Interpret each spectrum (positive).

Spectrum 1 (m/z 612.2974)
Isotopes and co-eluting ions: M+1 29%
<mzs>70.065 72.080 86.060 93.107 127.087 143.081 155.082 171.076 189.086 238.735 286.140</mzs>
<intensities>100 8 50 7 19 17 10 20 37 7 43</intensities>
<annotation>"C4H8N+" "C4H10N+" "C4H8NO+" "" "C6H11N2O+" "C6H11N2O2+" "C7H11N2O2+" "C7H11N2O3+" "C7H13N2O4+" "" ""</annotation>
What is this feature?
Best ion formula, uncertain: C26H42N7O10+. (p = 0.78). tR 644 s. Energy setting: 50.

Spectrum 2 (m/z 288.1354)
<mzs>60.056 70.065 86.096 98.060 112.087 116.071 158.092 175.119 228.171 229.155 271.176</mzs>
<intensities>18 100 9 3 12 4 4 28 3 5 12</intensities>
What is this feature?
Small ions: 112.087 C5H10N3+, 86.096 C5H12N+, 70.065 C4H8N+. Commonly read as 70.065 (proline immonium), though other structures fit. Formula candidates: C14H23ClNO3+, score 0.08. The spectrum may be mixed. tR 643 s. Energy setting: 50.

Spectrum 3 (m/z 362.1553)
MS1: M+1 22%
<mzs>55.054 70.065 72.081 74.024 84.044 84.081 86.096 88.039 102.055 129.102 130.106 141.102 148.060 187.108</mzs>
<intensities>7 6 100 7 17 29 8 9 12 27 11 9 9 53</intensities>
<annotation>"C4H7+" "C4H8N+" "C4H10N+" "C2H4NO2+" "C4H6NO+" "C5H10N+" "C5H12N+" "C3H6NO2+" "C4H8NO2+" "C6H13N2O+" "" "C7H13N2O+" "C5H10NO4+" "C8H15N2O3+ (loss of C6H9NO5)"</annotation>
What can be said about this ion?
Tentatively Asp-Val-Glu, CC(C)C(NC(=O)C(N)CC(=O)O)C(=O)NC(CCC(=O)O)C(=O)O or a related isomer (C14H23N3O8, [M+H]+). (p = 0.52). tR 643 s. Energy setting: 50.
Structure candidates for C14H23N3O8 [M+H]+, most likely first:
- Val-Asp-Glu, CC(C)C(N)C(=O)NC(CC(=O)O)C(=O)NC(CCC(=O)O)C(=O)O, p=16%
- Asp-Val-Glu, CC(C)C(NC(=O)C(N)CC(=O)O)C(=O)NC(CCC(=O)O)C(=O)O, p=9%
- Val-Glu-Asp, CC(C)C(N)C(=O)NC(CCC(=O)O)C(=O)NC(CC(=O)O)C(=O)O, p=5%
- CC(C)C(NC(=O)CC(N)C(=O)O)C(=O)NC(CCC(=O)O)C(=O)O (in silico), p=3%
- something else, p=67%

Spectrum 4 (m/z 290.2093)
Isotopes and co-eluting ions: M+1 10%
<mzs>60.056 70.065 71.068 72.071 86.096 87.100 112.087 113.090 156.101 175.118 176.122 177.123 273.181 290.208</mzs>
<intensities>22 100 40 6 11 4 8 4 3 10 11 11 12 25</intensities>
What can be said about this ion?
Best ion formula, uncertain: C12H26N5O3+. What was isolated is the M+2 isotope of that ion. (p = 0.51). tR 644 s. Energy setting: 50.

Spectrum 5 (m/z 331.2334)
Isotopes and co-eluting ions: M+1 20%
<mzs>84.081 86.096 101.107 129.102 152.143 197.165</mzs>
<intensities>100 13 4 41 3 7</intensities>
<annotation>"C5H10N+" "C5H12N+" "" "C6H13N2O+" "" "C11H21N2O+ (loss of C4H10N2O3)"</annotation>
Which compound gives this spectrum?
Tentatively Lys-Ala-Leu, CC(C)CC(NC(=O)C(C)NC(=O)C(N)CCCCN)C(=O)O or a related isomer (C15H30N4O4, [M+H]+). Class: Polypeptides. (p = 0.52). tR 643 s. Energy setting: 50.
Structure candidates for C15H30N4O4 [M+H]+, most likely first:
- Lys-Ala-Ile, CCC(C)C(NC(=O)C(C)NC(=O)C(N)CCCCN)C(=O)O, p=30%
- Lys-Ala-Leu, CC(C)CC(NC(=O)C(C)NC(=O)C(N)CCCCN)C(=O)O, p=12%
- Lys-Ile-Ala, CCC(C)C(NC(=O)C(N)CCCCN)C(=O)NC(C)C(=O)O, p=5%
- something else, p=53%

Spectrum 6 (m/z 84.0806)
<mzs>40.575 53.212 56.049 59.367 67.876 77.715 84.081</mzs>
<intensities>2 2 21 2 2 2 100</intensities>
<annotation>"" "" "C3H6N+ (loss of C2H4)" "" "" "" "C5H10N+ precursor"</annotation>
Identity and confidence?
The ion is C5H10N+. A better scan would help confirm this. (p = 0.98). tR 643 s. Energy setting: 50.
Structure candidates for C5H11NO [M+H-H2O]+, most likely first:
- Prolinol, OCC1CCCN1, p=16%
- something else, p=84%

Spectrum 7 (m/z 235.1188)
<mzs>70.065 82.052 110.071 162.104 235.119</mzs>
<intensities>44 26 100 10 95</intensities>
<annotation>"C4H8N+ pyrrolinium (proline/pyrrolidine immonium)" "" "C5H8N3+ histidine immonium" "" "C11H15N4O2+ precursor"</annotation>
What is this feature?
[M+H]+ of C11H14N4O2, probably Cyclo(his-pro), O=C1C(Cc2cnc[nH]2)N=C(O)C2CCCN12. Class: Carboxylic acids and derivatives. (p = 0.86). tR 644 s. Energy setting: 50.
Structure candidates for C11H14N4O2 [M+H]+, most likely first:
- Cyclo(his-pro), O=C1C(Cc2cnc[nH]2)N=C(O)C2CCCN12, p=86%
- something else, p=14%

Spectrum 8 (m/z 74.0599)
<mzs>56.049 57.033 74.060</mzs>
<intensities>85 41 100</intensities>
<annotation>"C3H6N+ (loss of H2O)" "C3H5O+ (loss of NH3)" "C3H8NO+ precursor"</annotation>
What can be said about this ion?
The ion is C3H8NO+. Possibly formed in the source. (p = 1.00). tR 643 s. Energy setting: 50.

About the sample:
Sample origin: Escherichia coli
Mass spectrometer: Thermo Orbitrap Exploris 240
Sample: strain: clinical isolate; time: 0 h; dose: 4x MIC; material: culture supernatant
Data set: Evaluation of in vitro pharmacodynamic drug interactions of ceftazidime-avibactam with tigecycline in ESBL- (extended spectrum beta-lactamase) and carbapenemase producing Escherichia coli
